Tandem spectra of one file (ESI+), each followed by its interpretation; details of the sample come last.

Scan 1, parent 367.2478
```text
180.9897 : 1000
293.2107 : 537 [C18H29O3+ (loss of C3H6O2)]
149.0599 : 517 [C9H9O2+]
367.2473 : 418 [C21H35O5+ (precursor)]
141.0910 : 337 [C8H13O2+]
275.2003 : 323 [C18H27O2+ (loss of C3H8O3)]
71.0859 : 281 [C5H11+]
85.0286 : 279 [C4H5O2+]
163.0755 : 249 [C10H11O2+]
113.0961 : 236 [C7H13O+]
99.0805 : 231 [C6H11O+]
152.9949 : 218
162.9791 : 201
151.1119 : 201 [C10H15O+]
```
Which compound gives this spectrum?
C21H35O5+; most likely C21H34O5 as [M+H]+. No structure assigned. A better scan would help confirm this. Estimated probability 0.78. RT = 3.7 min

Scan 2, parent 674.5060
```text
59.0497 : 1000 [C3H7O+]
117.0911 : 370 [C6H13O2+]
227.1281 : 182 [C12H19O4+]
89.0598 : 159 [C4H9O2+ from *COC(C)CO]
175.1330 : 127 [C9H19O3+]
125.0962 : 104 [C8H13O+]
133.0860 : 97 [C6H13O3+]
97.1013 : 93 [C7H13+]
189.1124 : 81 [C9H17O4+]
57.0340 : 74 [C3H5O+]
115.0755 : 56 [C6H11O2+]
69.0702 : 49 [C5H9+]
233.1749 : 46 [C12H25O4+]
469.2435 : 44
```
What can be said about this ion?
Likely PPG (11), CC(O)COC(C)COC(C)COC(C)COC(C)COC(C)COC(C)COC(C)COC(C)COC(C)COC(C)CO (C33H68O12, [M+NH4]+). Estimated probability 0.88. RT = 3.7 min.
Chance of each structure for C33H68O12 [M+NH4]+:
  PPG (11), CC(O)COC(C)COC(C)COC(C)COC(C)COC(C)COC(C)COC(C)COC(C)COC(C)COC(C)CO: 0.88
  other: 0.12

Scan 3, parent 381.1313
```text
381.1313 : 1000 [C20H22NaO6+ (precursor)]
195.0054 : 112
259.0940 : 43 [C13H16NaO4+ (loss of C7H6O2)]
59.0497 : 21 [C3H7O+]
109.1012 : 21 [C8H13+]
81.0701 : 20 [C6H9+]
95.0856 : 20 [C7H11+]
251.0678 : 18 [C14H12NaO3+ (loss of C6H10O3)]
71.0859 : 18 [C5H11+]
69.0703 : 16 [C5H9+]
99.0805 : 15 [C6H11O+]
176.9947 : 15
213.0371 : 15 [C7H10NaO6+ (loss of C13H12)]
85.0285 : 14 [C4H5O2+]
```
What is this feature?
C20H22NaO6+; most likely C20H22O6 as [M+Na]+. No structure assigned. Estimated probability 0.78. RT = 3.7 min.
Chance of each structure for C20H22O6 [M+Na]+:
  Triethylene glycol dibenzoate, O=C(OCCOCCOCCOC(=O)c1ccccc1)c1ccccc1: 0.26
  O=Cc1ccccc1OCCOCCOCCOc1ccccc1C=O: 0.03
  other: 0.71

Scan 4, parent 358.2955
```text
179.0703 : 1000
163.0755 : 795 [C10H11O2+ (loss of C10H29NO2)]
121.0284 : 704 [C7H5O2+]
105.0336 : 459 [C7H5O+]
57.0704 : 138 [C4H9+]
83.0857 : 135 [C6H11+]
175.0966 : 83 [C8H15O4+ (loss of C12H25N)]
111.0805 : 68 [C7H11O+]
127.1117 : 64 [C8H15O+]
```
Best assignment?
Tentative composition C20H40NO4+. A better scan would help confirm this. Estimated probability 0.74. RT = 3.7 min

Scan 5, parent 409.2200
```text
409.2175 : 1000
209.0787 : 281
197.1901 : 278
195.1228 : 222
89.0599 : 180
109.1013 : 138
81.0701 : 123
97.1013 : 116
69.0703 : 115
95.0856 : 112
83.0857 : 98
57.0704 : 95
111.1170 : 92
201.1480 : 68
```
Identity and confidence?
Low-mass fragments fit 111.1170 C8H15+, 109.1013 C8H13+, 97.1013 C7H13+, 95.0856 C7H11+, 89.0599 C4H9O2+, 83.0857 C6H11+, 81.0701 C6H9+, 69.0703 C5H9+, 57.0704 C4H9+. Commonly read as 89.0599 (polyethylene glycol unit), though other structures fit. RT = 3.8 min

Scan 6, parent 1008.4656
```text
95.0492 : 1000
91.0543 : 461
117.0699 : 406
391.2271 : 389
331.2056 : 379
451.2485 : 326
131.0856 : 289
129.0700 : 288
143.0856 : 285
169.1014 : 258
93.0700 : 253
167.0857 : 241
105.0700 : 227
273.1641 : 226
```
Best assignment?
Low-mass fragments fit 169.1014 C13H13+, 143.0856 C11H11+, 131.0856 C10H11+, 129.0700 C10H9+, 117.0699 C9H9+, 105.0700 C8H9+, 93.0700 C7H9+, 91.0543 C7H7+. Commonly read as 91.0543 (benzyl or tropylium), though other structures fit. RT = 3.8 min

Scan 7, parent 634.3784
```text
227.1281 : 1000 [C12H19O4+]
125.0962 : 631 [C8H13O+]
241.1436 : 545 [C13H21O4+]
189.1123 : 518 [C9H17O4+]
97.1013 : 438 [C7H13+]
429.2485 : 429 [C22H37O8+]
411.2383 : 418 [C22H35O7+]
139.1118 : 310 [C9H15O+]
203.1279 : 292 [C10H19O4+]
415.2333 : 277 [C21H35O8+]
153.0910 : 204 [C9H13O2+]
397.2222 : 195 [C21H33O7+]
121.1013 : 181 [C9H13+]
107.0856 : 157 [C8H11+]
```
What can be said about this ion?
Tentative composition C31H56NO12+. RT = 3.8 min

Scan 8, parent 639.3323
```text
639.3352 : 1000 [C31H52NaO12+ (precursor)]
211.0941 : 522 [C9H16NaO4+]
125.0962 : 327 [C8H13O+]
227.1278 : 308 [C12H19O4+]
89.0599 : 278 [C4H9O2+]
451.2296 : 258 [C22H36NaO8+ (loss of C9H16O4)]
95.0856 : 252 [C7H11+]
97.1012 : 252 [C7H13+]
140.0683 : 240
81.0701 : 232 [C6H9+]
109.1014 : 211 [C8H13+]
121.1011 : 207 [C9H13+]
225.1103 : 197 [C10H18NaO4+]
107.0858 : 185 [C8H11+]
```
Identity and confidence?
Tentative composition C31H52NaO12+. RT = 3.8 min

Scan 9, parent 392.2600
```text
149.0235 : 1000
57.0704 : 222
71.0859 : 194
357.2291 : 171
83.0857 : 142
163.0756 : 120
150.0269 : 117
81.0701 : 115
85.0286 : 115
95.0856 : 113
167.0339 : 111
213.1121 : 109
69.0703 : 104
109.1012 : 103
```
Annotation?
Low-mass fragments fit 109.1012 C8H13+, 95.0856 C7H11+, 85.0286 C4H5O2+, 83.0857 C6H11+, 81.0701 C6H9+, 71.0859 C5H11+, 69.0703 C5H9+, 57.0704 C4H9+. RT = 3.8 min

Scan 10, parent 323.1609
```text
259.1692 : 1000
176.0834 : 329 [C11H12O2+•]
323.1607 : 262 [C16H23N2O5+ (precursor)]
95.0856 : 208 [C7H11+]
260.1730 : 206
151.0756 : 195 [C9H11O2+ (loss of C7H12N2O3)]
133.0648 : 193 [C9H9O+ (loss of C7H14N2O4)]
107.0492 : 168 [C7H7O+]
71.0859 : 167 [C5H11+]
81.0701 : 166 [C6H9+]
189.0907 : 153 [C12H13O2+ (loss of C4H10N2O3)]
99.0804 : 152 [C6H11O+]
177.0908 : 147 [C11H13O2+ (loss of C5H10N2O3)]
107.0856 : 126 [C8H11+]
```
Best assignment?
Tentative composition C16H23N2O5+. This spectrum alone may not be enough to confirm it. Estimated probability 0.63. RT = 3.8 min

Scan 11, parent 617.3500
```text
227.1279 : 1000 [C12H19O4+]
125.0962 : 614 [C8H13O+]
189.1120 : 486 [C9H17O4+]
97.1012 : 432 [C7H13+]
133.1012 : 265 [C10H13+]
81.0702 : 260 [C6H9+]
253.1434 : 209 [C14H21O4+]
107.0857 : 209 [C8H11+]
95.0856 : 205 [C7H11+]
109.1013 : 200 [C8H13+]
121.1013 : 198 [C9H13+]
151.1118 : 197 [C10H15O+]
282.2795 : 196
83.0857 : 192 [C6H11+]
```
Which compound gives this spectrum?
Tentative composition C31H53O12+. RT = 3.8 min

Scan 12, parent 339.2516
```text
259.1691 : 1000 [C17H23O2+ (loss of C3H12O2)]
339.2504 : 198 [C20H35O4+ (precursor)]
277.1796 : 69 [C17H25O3+ (loss of C3H10O)]
305.1742 : 57
95.0856 : 52 [C7H11+]
81.0701 : 51 [C6H9+]
189.0910 : 45
```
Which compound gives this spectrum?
C20H35O4+; most likely C20H34O4 as [M+H]+. No structure assigned. A better scan would help confirm this. Estimated probability 0.79. RT = 3.8 min

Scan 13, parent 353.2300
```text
103.0755 : 1000 [C5H11O2+]
151.1120 : 450 [C10H15O+]
81.0701 : 435 [C6H9+]
93.0700 : 349 [C7H9+]
317.2116 : 344 [C20H29O3+ (loss of 2 H2O)]
95.0856 : 327 [C7H11+]
69.0703 : 296 [C5H9+]
67.0547 : 296 [C5H7+]
133.1012 : 258 [C10H13+]
95.0492 : 254 [C6H7O+]
353.2314 : 230 [C20H33O5+ (precursor)]
107.0856 : 228 [C8H11+]
119.0856 : 221 [C9H11+]
83.0858 : 218 [C6H11+]
```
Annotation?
Tentative composition C20H33O5+. A better scan would help confirm this. Estimated probability 0.74. RT = 3.8 min

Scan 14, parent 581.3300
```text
581.3282 : 1000 [C29H50NaO10+ (precursor)]
282.2782 : 262
125.0962 : 257 [C8H13O+]
89.0598 : 250 [C4H9O2+]
126.0218 : 220
107.0857 : 215 [C8H11+]
309.2419 : 185
81.0700 : 154 [C6H9+]
97.1012 : 152 [C7H13+]
95.0857 : 152 [C7H11+]
466.2994 : 150
109.1015 : 150 [C8H13+]
93.0699 : 149 [C7H9+]
227.1282 : 136 [C12H19O4+]
```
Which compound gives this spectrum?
Tentative composition C29H50NaO10+. Another ion of the same compound would help confirm this. Estimated probability 0.73. RT = 3.8 min

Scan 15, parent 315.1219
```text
149.0596 : 1000 [C9H9O2+ from *CCOC(=O)c1ccccc1]
105.0334 : 243 [C7H5O+ benzoyl]
150.0628 : 101
```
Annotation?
Likely Diethylene glycol dibenzoate, O=C(OCCOCCOC(=O)c1ccccc1)c1ccccc1 (C18H18O5, [M+H]+). Estimated probability 0.84. RT = 3.8 min.
Chance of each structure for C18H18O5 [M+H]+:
  Diethylene glycol dibenzoate, O=C(OCCOCCOC(=O)c1ccccc1)c1ccccc1: 0.84
  other: 0.16

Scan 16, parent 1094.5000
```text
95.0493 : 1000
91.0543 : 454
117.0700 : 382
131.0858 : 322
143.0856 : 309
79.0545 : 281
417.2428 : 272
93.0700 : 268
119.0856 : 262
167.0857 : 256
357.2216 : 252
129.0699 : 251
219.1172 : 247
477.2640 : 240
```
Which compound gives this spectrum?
Low-mass fragments fit 143.0856 C11H11+, 131.0858 C10H11+, 129.0699 C10H9+, 119.0856 C9H11+, 117.0700 C9H9+, 93.0700 C7H9+, 91.0543 C7H7+, 79.0545 C6H7+. Commonly read as 91.0543 (benzyl or tropylium), though other structures fit. RT = 3.8 min

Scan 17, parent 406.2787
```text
201.1486 : 1000 [C11H21O3+]
245.1383 : 431 [C12H21O5+ (loss of C8H19NO2)]
227.1280 : 351
125.0962 : 289 [C8H13O+]
189.1122 : 278 [C9H17O4+]
371.2432 : 249 [C20H35O6+ (loss of H2O + NH3)]
57.0704 : 245 [C4H9+]
97.1013 : 196 [C7H13+]
127.1118 : 186 [C8H15O+]
202.1519 : 129
171.1017 : 74 [C9H15O3+]
109.1013 : 72 [C8H13+]
372.2465 : 60
83.0857 : 59 [C6H11+]
```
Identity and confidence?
Tentative composition C20H40NO7+. RT = 3.8 min

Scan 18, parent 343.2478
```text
105.0336 : 1000 [C7H5O+]
149.0598 : 735 [C9H9O2+ (loss of C10H26O3)]
57.0704 : 110 [C4H9+]
283.0260 : 101
106.0369 : 90
265.0175 : 76
125.0962 : 74 [C8H13O+]
150.0632 : 71
139.0753 : 70 [C8H11O2+]
95.0492 : 68 [C6H7O+]
163.0754 : 63 [C10H11O2+ (loss of C9H24O3)]
97.1013 : 62 [C7H13+]
127.1117 : 60 [C8H15O+]
109.1013 : 55 [C8H13+]
```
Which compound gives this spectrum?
C19H35O5+; most likely C19H34O5 as [M+H]+. No structure assigned. A better scan would help confirm this. Estimated probability 0.70. RT = 3.8 min

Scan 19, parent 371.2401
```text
57.0704 : 1000 [C4H9+]
125.0962 : 768 [C8H13O+]
97.1013 : 708 [C7H13+]
189.1122 : 481 [C9H17O4+ (loss of C11H18O2)]
127.1118 : 461 [C8H15O+]
371.2428 : 418 [C20H35O6+ (precursor)]
85.0286 : 294 [C4H5O2+]
227.1279 : 271 [C12H19O4+ (loss of C8H16O2)]
83.0857 : 247 [C6H11+]
109.1013 : 219 [C8H13+]
107.0856 : 212 [C8H11+]
67.0546 : 209 [C5H7+]
354.3008 : 206
81.0701 : 198 [C6H9+]
```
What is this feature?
Tentative composition C20H35O6+. Estimated probability 0.88. RT = 3.9 min

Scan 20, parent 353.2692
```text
261.2211 : 1000 [C18H29O+ (loss of C3H8O3)]
81.0701 : 788 [C6H9+]
95.0856 : 737 [C7H11+]
93.0700 : 560 [C7H9+]
67.0546 : 536 [C5H7+]
243.2107 : 484 [C18H27+ (loss of C3H10O4)]
107.0855 : 465 [C8H11+]
121.1012 : 465 [C9H13+]
135.1168 : 417 [C10H15+]
149.1326 : 392 [C11H17+]
109.1012 : 344 [C8H13+]
163.1482 : 330 [C12H19+ (loss of C9H18O4)]
79.0544 : 313 [C6H7+]
173.1326 : 299 [C13H17+ (loss of C8H20O4)]
```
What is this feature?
A weak lead: MG 18:3, C21H36O4, [M+H]+. Estimated probability 0.57. RT = 3.9 min

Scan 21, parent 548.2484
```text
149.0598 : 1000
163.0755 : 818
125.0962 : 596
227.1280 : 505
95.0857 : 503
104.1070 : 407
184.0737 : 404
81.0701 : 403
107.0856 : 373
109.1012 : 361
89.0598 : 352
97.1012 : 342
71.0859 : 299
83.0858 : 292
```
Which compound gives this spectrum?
Low-mass fragments fit 109.1012 C8H13+, 107.0856 C8H11+, 104.1070 C5H14NO+, 97.1012 C7H13+, 95.0857 C7H11+, 89.0598 C4H9O2+, 83.0858 C6H11+, 81.0701 C6H9+, 71.0859 C5H11+. Commonly read as 104.1070 (choline), 89.0598 (polyethylene glycol unit), though other structures fit. Formula candidates: C28H38NO10+ (score 0.20, explains 100%). RT = 4.0 min

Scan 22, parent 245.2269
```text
245.2264 : 1000 [C18H29+ (precursor)]
105.0335 : 383
133.1014 : 371 [C10H13+ (loss of C8H16)]
121.0285 : 368
95.0856 : 343 [C7H11+ (loss of C11H18)]
161.1327 : 322 [C12H17+ (loss of C6H12)]
97.1012 : 304 [C7H13+ (loss of C11H16)]
81.0701 : 295 [C6H9+ (loss of C12H20)]
125.0962 : 287
107.0856 : 248 [C8H11+ (loss of C10H18)]
83.0858 : 247 [C6H11+ (loss of C12H18)]
119.0855 : 244 [C9H11+ (loss of C9H18)]
147.1173 : 243 [C11H15+ (loss of C7H14)]
121.1012 : 238 [C9H13+ (loss of C9H16)]
```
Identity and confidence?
The ion is C18H29+. Estimated probability 0.93. RT = 4.0 min

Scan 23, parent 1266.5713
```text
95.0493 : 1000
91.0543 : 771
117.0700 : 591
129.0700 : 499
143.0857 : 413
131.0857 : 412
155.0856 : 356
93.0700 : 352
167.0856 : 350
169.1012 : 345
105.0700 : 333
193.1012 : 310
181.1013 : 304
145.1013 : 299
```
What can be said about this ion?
Low-mass fragments fit 169.1012 C13H13+, 155.0856 C12H11+, 145.1013 C11H13+, 143.0857 C11H11+, 131.0857 C10H11+, 129.0700 C10H9+, 117.0700 C9H9+, 105.0700 C8H9+, 93.0700 C7H9+, 91.0543 C7H7+. Commonly read as 91.0543 (benzyl or tropylium), though other structures fit. RT = 4.0 min

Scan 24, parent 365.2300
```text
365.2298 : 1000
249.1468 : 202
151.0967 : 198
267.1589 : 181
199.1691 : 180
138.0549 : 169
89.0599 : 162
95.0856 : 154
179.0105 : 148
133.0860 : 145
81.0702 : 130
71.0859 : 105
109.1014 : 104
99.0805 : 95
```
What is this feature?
Low-mass fragments fit 109.1014 C8H13+, 95.0856 C7H11+, 89.0599 C4H9O2+, 81.0702 C6H9+, 71.0859 C5H11+. Commonly read as 89.0599 (polyethylene glycol unit), though other structures fit. RT = 4.0 min

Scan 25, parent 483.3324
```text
447.3099 : 1000 [C27H43O5+ (loss of 2 H2O)]
465.3214 : 854 [C27H45O6+ (loss of H2O)]
311.2576 : 851 [C19H35O3+ (loss of C8H12O4)]
123.0805 : 802 [C8H11O+]
429.3006 : 565 [C27H41O4+ (loss of 3 H2O)]
125.0962 : 476 [C8H13O+]
97.1013 : 438 [C7H13+]
95.0856 : 359 [C7H11+]
448.3130 : 311
466.3250 : 304
401.3051 : 264 [C26H41O3+ (loss of CH6O4)]
81.0701 : 256 [C6H9+]
83.0858 : 234 [C6H11+]
180.9897 : 228
```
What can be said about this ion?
The ion is C27H47O7+. A better scan would help confirm this. Estimated probability 0.91. RT = 4.0 min

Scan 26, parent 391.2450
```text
391.2459 : 1000 [C21H36NaO5+ (precursor)]
149.0235 : 399 [C8H5O3+]
149.0598 : 180 [C9H9O2+]
71.0859 : 69 [C5H11+]
57.0704 : 50 [C4H9+]
167.0340 : 47 [C8H7O4+]
165.0547 : 38 [C9H9O3+]
150.0269 : 32
81.0701 : 23 [C6H9+]
95.0856 : 23 [C7H11+]
105.0337 : 23 [C7H5O+]
150.0632 : 16
```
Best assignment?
C21H36NaO5+; most likely C21H36O5 as [M+Na]+. No structure assigned. A better scan would help confirm this. Estimated probability 0.86. RT = 4.0 min

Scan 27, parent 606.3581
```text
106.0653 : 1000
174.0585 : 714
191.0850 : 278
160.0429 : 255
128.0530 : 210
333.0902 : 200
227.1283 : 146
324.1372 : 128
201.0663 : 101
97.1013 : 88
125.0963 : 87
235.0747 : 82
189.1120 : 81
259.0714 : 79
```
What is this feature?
Low-mass fragments fit 106.0653 C7H8N+, 97.1013 C7H13+. RT = 4.0 min

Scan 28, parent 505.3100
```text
505.3150 : 1000 [C24H50KO8+ (precursor)]
363.2898 : 710 [C23H39O3+ (loss of CH11KO5)]
104.1071 : 582
95.0857 : 478 [C7H11+]
81.0701 : 399 [C6H9+]
149.0598 : 334 [C9H9O2+]
67.0547 : 293 [C5H7+]
109.1013 : 277 [C8H13+]
364.2933 : 276
93.0701 : 271 [C7H9+]
125.0962 : 258 [C8H13O+]
83.0858 : 255 [C6H11+]
163.0757 : 250 [C10H11O2+]
107.0857 : 240 [C8H11+]
```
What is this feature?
Tentative composition C24H50KO8+. Another ion of the same compound would help confirm this. Estimated probability 0.50. RT = 4.0 min

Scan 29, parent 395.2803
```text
395.2792 : 1000 [C23H39O5+ (precursor)]
149.0599 : 715 [C9H9O2+]
89.0599 : 560
133.0860 : 365
71.0859 : 310 [C5H11+]
85.1014 : 262 [C6H13+]
379.3063 : 238
57.0704 : 227 [C4H9+]
95.0856 : 187 [C7H11+]
239.1487 : 168
81.0701 : 144 [C6H9+]
163.0757 : 139 [C10H11O2+]
69.0703 : 120 [C5H9+]
107.0855 : 114 [C8H11+]
```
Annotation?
The ion is C23H39O5+. A better scan would help confirm this. Estimated probability 0.91. RT = 4.0 min

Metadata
Organism or sample type: Homo sapiens
Mass spectrometer: Q Exactive
Sample: material: feces; time: day 3; method: C18 reverse phase, positive ESI, Q Exactive; extract: ethanol-water (9:1)
